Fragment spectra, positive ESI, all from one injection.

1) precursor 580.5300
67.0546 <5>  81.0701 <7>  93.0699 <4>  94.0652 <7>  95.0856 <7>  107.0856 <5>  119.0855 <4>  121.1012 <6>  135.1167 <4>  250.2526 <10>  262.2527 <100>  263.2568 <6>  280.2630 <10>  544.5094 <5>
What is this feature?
C36H70NO4+; most likely C36H69NO4 as [M+H]+. No structure assigned. Class: Fatty Acyls. Estimated probability 0.99. Retention 444 s.
Fragment ions: 544.5094: C36H66NO2+ (2 H2O lost) | 280.2630: C18H34NO+ | 262.2527: C18H32N+ | 250.2526: C17H32N+ | 135.1167: C10H15+ | 119.0855: C9H11+ | 107.0856: C8H11+ | 95.0856: C7H11+ | 94.0652: C6H8N+ | 93.0699: C7H9+ | 81.0701: C6H9+ | 67.0546: C5H7+

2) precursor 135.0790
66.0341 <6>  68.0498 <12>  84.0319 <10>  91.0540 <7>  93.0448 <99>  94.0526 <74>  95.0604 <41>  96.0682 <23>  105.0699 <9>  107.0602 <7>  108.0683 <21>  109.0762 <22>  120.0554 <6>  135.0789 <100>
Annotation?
Neutral losses: HCN to 108.0683. By mass alone: 120.0554 C6H6N3+, 107.0602 C6H7N2+, 105.0699 C8H9+, 95.0604 C5H7N2+, 93.0448 C5H5N2+, 91.0540 C7H7+, 68.0498 C4H6N+, 66.0341 C4H4N+. No formula scored well. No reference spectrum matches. Retention 454 s.

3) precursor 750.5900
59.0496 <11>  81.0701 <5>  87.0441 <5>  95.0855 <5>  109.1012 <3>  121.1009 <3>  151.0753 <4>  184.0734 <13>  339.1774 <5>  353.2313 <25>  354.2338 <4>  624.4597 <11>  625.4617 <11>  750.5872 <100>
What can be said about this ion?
By mass alone: 109.1012 C8H13+, 95.0855 C7H11+, 87.0441 C4H7O2+, 81.0701 C6H9+, 59.0496 C3H7O+. No formula scored well. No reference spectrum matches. Retention 443 s.

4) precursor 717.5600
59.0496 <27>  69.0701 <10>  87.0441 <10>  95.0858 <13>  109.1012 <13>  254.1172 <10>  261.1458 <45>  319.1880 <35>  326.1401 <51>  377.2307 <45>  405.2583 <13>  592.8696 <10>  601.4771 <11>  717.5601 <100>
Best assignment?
By mass alone: 109.1012 C8H13+, 95.0858 C7H11+, 87.0441 C4H7O2+, 69.0701 C5H9+, 59.0496 C3H7O+. Tentative formulas, best first: C39H77N2O9+, score 0.12. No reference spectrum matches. Retention 454 s.

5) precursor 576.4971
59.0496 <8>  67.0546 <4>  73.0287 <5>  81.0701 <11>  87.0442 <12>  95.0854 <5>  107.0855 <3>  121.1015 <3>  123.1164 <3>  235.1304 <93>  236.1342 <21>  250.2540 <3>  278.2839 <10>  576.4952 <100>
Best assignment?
C34H67NNaO4+; most likely C34H67NO4 as [M+Na]+. No structure assigned. This scan alone may not settle the call. Estimated probability 0.77. Retention 451 s.
Fragment ions: 576.4952: C34H67NNaO4+ precursor | 278.2839: C19H36N+ | 235.1304: C12H20NaO3+ | 95.0854: C7H11+ | 87.0442: C4H7O2+ | 81.0701: C6H9+ | 73.0287: C3H5O2+ | 67.0546: C5H7+ | 59.0496: C3H7O+

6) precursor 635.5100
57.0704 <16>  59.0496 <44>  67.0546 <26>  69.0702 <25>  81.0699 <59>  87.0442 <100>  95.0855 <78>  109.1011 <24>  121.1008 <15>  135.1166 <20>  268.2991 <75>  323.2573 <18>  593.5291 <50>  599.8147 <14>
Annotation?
By mass alone: 135.1166 C10H15+, 109.1011 C8H13+, 95.0855 C7H11+, 87.0442 C4H7O2+, 81.0699 C6H9+, 69.0702 C5H9+, 67.0546 C5H7+, 59.0496 C3H7O+, 57.0704 C4H9+. No formula scored well. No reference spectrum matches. Retention 447 s.

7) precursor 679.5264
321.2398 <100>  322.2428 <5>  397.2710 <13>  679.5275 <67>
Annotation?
C42H72NaO5+; most likely C42H72O5 as [M+Na]+. No structure assigned. This ion alone may not settle the call. Estimated probability 0.72. Retention 447 s.
Fragment ions: 679.5275: C42H72NaO5+ precursor | 397.2710: C24H38NaO3+ | 321.2398: C18H34NaO3+

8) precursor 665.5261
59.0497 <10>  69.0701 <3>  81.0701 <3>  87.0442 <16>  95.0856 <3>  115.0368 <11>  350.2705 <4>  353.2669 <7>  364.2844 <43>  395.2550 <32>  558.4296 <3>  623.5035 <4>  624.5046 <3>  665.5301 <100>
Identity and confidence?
By mass alone: 95.0856 C7H11+, 87.0442 C4H7O2+, 81.0701 C6H9+, 69.0701 C5H9+, 59.0497 C3H7O+. No formula scored well. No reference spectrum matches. Retention 449 s.

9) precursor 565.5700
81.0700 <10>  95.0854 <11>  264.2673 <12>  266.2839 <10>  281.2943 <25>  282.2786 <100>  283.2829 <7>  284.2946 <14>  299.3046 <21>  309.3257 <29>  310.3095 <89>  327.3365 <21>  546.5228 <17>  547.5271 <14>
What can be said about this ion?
Likely N-[2-(hexadecanoylamino)ethyl]octadecanamide, CCCCCCCCCCCCCCCCCC(=O)NCCNC(=O)CCCCCCCCCCCCCCC or a close isomer (C36H72N2O2, [M+H]+). Estimated probability 0.71. Retention 456 s.
Ranked candidates for C36H72N2O2 [M+H]+: N-[2-(hexadecanoylamino)ethyl]octadecanamide, CCCCCCCCCCCCCCCCCC(=O)NCCNC(=O)CCCCCCCCCCCCCCC, p=71% | other, p=29%
Fragment ions: 327.3365: C20H43N2O+ | 310.3095: C20H40NO+ | 309.3257: C20H41N2+ | 299.3046: C18H39N2O+ | 284.2946: C18H38NO+ | 282.2786: C18H36NO+ | 281.2943: C18H37N2+ | 266.2839: C18H36N+ | 264.2673: C18H34N+ | 95.0854: C7H11+ | 81.0700: C6H9+

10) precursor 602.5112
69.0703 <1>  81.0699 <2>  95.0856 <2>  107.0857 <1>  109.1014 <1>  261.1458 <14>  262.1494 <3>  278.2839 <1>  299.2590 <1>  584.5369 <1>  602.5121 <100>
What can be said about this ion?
Likely the lipid Cer 36:2;O3 (C36H69NO4, [M+Na]+). This ion alone may not settle the call. Estimated probability 0.80. Retention 446 s.
Fragment ions: 602.5121: C36H69NNaO4+ precursor | 299.2590: C18H35O3+ | 278.2839: C19H36N+ | 261.1458: C14H22NaO3+ | 109.1014: C8H13+ | 107.0857: C8H11+ | 95.0856: C7H11+ | 81.0699: C6H9+ | 69.0703: C5H9+

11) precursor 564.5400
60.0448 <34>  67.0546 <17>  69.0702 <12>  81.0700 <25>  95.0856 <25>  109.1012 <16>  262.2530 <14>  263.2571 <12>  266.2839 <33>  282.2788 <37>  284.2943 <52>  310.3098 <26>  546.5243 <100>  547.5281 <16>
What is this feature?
By mass alone: 109.1012 C8H13+, 95.0856 C7H11+, 81.0700 C6H9+, 69.0702 C5H9+, 67.0546 C5H7+, 60.0448 C2H6NO+. No formula scored well. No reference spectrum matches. Retention 444 s.

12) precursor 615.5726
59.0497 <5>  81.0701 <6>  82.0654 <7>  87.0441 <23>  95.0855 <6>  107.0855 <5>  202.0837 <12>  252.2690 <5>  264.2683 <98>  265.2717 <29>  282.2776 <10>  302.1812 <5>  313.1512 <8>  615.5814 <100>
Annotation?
By mass alone: 95.0855 C7H11+, 87.0441 C4H7O2+, 82.0654 C5H8N+, 81.0701 C6H9+, 59.0497 C3H7O+. No formula scored well. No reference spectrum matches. Retention 442 s.

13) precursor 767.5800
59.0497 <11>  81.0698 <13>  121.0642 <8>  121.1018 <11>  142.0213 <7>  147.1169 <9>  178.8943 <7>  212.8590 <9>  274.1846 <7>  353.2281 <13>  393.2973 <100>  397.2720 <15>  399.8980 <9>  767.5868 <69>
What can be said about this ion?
By mass alone: 147.1169 C11H15+, 81.0698 C6H9+, 59.0497 C3H7O+. No formula scored well. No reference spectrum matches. Retention 450 s.

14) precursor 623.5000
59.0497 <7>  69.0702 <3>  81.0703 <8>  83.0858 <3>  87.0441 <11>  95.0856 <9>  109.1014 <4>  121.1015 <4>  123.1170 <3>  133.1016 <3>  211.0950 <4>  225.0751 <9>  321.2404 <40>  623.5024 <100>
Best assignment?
By mass alone: 133.1016 C10H13+, 123.1170 C9H15+, 109.1014 C8H13+, 95.0856 C7H11+, 87.0441 C4H7O2+, 83.0858 C6H11+, 81.0703 C6H9+, 69.0702 C5H9+, 59.0497 C3H7O+. Tentative formulas, best first: C36H67N2O6+, score 0.29. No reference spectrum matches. Retention 447 s.

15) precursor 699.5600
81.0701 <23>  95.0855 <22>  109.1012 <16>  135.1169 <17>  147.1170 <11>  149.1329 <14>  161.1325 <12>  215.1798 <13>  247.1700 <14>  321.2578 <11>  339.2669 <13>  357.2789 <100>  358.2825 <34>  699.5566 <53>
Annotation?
By mass alone: 161.1325 C12H17+, 149.1329 C11H17+, 147.1170 C11H15+, 135.1169 C10H15+, 109.1012 C8H13+, 95.0855 C7H11+, 81.0701 C6H9+. No formula scored well. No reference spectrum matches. Retention 446 s.

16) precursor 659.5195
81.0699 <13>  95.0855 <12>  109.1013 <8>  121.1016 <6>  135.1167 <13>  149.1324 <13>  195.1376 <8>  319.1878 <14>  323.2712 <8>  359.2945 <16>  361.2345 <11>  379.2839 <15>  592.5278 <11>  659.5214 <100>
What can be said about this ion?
By mass alone: 149.1324 C11H17+, 135.1167 C10H15+, 109.1013 C8H13+, 95.0855 C7H11+, 81.0699 C6H9+. No formula scored well. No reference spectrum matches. Retention 453 s.

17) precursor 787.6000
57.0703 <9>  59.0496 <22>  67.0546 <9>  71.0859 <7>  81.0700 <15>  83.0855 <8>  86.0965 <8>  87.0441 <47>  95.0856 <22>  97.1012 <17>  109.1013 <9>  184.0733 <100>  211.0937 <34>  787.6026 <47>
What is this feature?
Ion formula probably C44H85NO8P+. The selected precursor is its M+1 isotope peak. Estimated probability 0.54. Retention 448 s.

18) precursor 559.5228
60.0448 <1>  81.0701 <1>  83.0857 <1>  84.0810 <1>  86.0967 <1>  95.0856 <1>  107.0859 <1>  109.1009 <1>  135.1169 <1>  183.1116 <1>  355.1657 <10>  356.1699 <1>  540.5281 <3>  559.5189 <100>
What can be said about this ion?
By mass alone: 135.1169 C10H15+, 109.1009 C8H13+, 107.0859 C8H11+, 95.0856 C7H11+, 86.0967 C5H12N+, 84.0810 C5H10N+, 83.0857 C6H11+, 81.0701 C6H9+, 60.0448 C2H6NO+. No formula scored well. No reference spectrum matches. Retention 442 s.

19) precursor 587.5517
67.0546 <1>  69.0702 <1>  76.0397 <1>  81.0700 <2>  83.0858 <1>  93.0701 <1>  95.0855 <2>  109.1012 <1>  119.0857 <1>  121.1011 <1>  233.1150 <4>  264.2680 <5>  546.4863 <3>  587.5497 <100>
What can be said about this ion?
By mass alone: 119.0857 C9H11+, 109.1012 C8H13+, 95.0855 C7H11+, 93.0701 C7H9+, 83.0858 C6H11+, 81.0700 C6H9+, 76.0397 C2H6NO2+, 69.0702 C5H9+, 67.0546 C5H7+. No formula scored well. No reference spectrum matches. Retention 448 s.

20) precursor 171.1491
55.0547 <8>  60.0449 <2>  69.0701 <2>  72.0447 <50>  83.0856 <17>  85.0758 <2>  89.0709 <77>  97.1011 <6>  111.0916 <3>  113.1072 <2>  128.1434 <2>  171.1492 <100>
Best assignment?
C9H19N2O+; most likely C9H18N2O as [M+H]+. No structure assigned. Estimated probability 0.89. Retention 454 s.
Ranked candidates for C9H18N2O [M+H]+: 3-Cyclohexyl-1,1-dimethylurea, CN(C)C(=O)NC1CCCCC1, p=28% | other, p=72%
Fragment ions: 171.1492: C9H19N2O+ precursor | 97.1011: C7H13+ (C2H6N2O lost) | 89.0709: C3H9N2O+ (C6H10 lost) | 83.0856: C6H11+ (C3H8N2O lost) | 72.0447: C3H6NO+ (C6H13N lost) | 55.0547: C4H7+

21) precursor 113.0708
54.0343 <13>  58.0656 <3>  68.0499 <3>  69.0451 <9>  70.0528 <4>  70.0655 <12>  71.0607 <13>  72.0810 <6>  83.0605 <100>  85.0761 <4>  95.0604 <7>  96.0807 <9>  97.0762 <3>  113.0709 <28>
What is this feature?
C5H9N2O+; most likely C5H8N2O as [M+H]+. No structure assigned. Estimated probability 0.77. Retention 455 s.
Fragment ions: 113.0709: C5H9N2O+ precursor | 95.0604: C5H7N2+ (H2O lost) | 83.0605: C4H7N2+ (CH2O lost) | 71.0607: C3H7N2+ (C2H2O lost) | 70.0655: C4H8N+ (HNCO lost) | 69.0451: C3H5N2+ (C2H4O lost) | 54.0343: C3H4N+ (C2H5NO lost)

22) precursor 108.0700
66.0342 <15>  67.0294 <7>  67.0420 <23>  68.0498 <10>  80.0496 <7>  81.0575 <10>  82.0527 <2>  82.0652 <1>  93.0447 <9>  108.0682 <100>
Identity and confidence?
By mass alone: 93.0447 C5H5N2+, 80.0496 C5H6N+, 68.0498 C4H6N+, 67.0294 C3H3N2+, 66.0342 C4H4N+. No formula scored well. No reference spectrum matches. Retention 450 s.

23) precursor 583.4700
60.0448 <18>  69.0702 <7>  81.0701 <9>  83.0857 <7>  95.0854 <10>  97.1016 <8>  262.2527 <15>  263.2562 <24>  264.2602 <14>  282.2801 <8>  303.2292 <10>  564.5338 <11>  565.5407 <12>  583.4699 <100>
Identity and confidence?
By mass alone: 97.1016 C7H13+, 95.0854 C7H11+, 83.0857 C6H11+, 81.0701 C6H9+, 69.0702 C5H9+, 60.0448 C2H6NO+. No formula scored well. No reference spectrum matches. Retention 445 s.

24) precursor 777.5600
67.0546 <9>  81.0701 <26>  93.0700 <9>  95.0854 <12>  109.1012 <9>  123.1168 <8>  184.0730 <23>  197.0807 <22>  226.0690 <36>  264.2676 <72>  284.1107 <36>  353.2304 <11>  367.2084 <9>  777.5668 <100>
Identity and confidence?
By mass alone: 123.1168 C9H15+, 109.1012 C8H13+, 95.0854 C7H11+, 93.0700 C7H9+, 81.0701 C6H9+, 67.0546 C5H7+. No formula scored well. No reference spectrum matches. Retention 444 s.

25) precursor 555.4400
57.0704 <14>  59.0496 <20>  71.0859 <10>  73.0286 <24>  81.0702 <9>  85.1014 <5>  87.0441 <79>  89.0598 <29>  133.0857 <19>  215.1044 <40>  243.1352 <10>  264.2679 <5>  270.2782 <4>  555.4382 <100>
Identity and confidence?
By mass alone: 89.0598 C4H9O2+, 87.0441 C4H7O2+, 85.1014 C6H13+, 81.0702 C6H9+, 73.0286 C3H5O2+, 71.0859 C5H11+, 59.0496 C3H7O+, 57.0704 C4H9+. No formula scored well. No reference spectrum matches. Retention 454 s.

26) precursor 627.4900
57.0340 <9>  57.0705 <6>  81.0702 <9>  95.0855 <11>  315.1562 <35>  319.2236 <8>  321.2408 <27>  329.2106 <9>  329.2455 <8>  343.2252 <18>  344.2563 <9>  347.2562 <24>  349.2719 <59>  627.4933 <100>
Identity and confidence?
By mass alone: 95.0855 C7H11+, 81.0702 C6H9+, 57.0705 C4H9+, 57.0340 C3H5O+. No formula scored well. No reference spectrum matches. Retention 444 s.

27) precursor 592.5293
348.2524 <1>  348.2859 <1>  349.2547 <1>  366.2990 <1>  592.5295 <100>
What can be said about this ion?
Composition C35H71NNaO4+; not identified further. This ion alone may not settle the call. Retention 446 s.

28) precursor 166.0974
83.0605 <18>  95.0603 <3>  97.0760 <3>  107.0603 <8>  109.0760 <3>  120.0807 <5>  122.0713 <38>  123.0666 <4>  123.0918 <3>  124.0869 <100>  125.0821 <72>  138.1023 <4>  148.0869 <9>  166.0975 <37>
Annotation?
C8H12N3O+; most likely C8H11N3O as [M+H]+. No structure assigned. Estimated probability 0.87. Retention 455 s.
Ranked candidates for C8H11N3O [M+H]+: N-[(2-methylpyrimidin-4-yl)methyl]acetamide, CC(=O)NCc1ccnc(C)n1, p=5% | CC(=O)Cc1cnc(C)nc1N (in silico), p=5% | Cc1ncc(CCC=O)c(N)n1 (in silico), p=3% | other, p=87%
Fragment ions: 166.0975: C8H12N3O+ precursor | 148.0869: C8H10N3+ (H2O lost) | 124.0869: C6H10N3+ (C2H2O lost) | 122.0713: C6H8N3+ (C2H4O lost) | 107.0603: C6H7N2+ (C2H5NO lost) | 83.0605: C4H7N2+ (C4H5NO lost)

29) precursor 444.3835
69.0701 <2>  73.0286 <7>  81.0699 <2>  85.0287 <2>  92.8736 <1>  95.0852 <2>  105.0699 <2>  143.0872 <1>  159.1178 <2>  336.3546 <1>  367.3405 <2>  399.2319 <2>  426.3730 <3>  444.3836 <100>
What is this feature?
Ion formula probably C29H50NO2+. Estimated probability 0.75. Retention 451 s.
Ranked candidates: CCC(C=CC(C)C1CCC2C3CC(=NO)C4CC(O)CCC4(C)C3CCC12C)C(C)C as [M+H]+, p=7% | CC(=O)OC1CCC2(C)C(CC=C3C4=CCC(C(C)CCCC(C)C)C4(C)CCC32)C1 as [M+NH4]+, p=5% | other, p=88%
Fragment ions: 444.3836: C29H50NO2+ precursor | 426.3730: C29H48NO+ (H2O lost) | 159.1178: C12H15+ | 105.0699: C8H9+ | 95.0852: C7H11+ | 85.0287: C4H5O2+ | 81.0699: C6H9+ | 73.0286: C3H5O2+ | 69.0701: C5H9+

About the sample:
Sample origin: Homo sapiens
MS platform: Q Exactive
Material: feces
Clinical group: healthy
Extract: ethanol-water (9:1)
Method: C18 positive ESI, Q Exactive
Title: Amerindians UrbanizationGradient
Keywords: feces, urine, skin, urban
Accession: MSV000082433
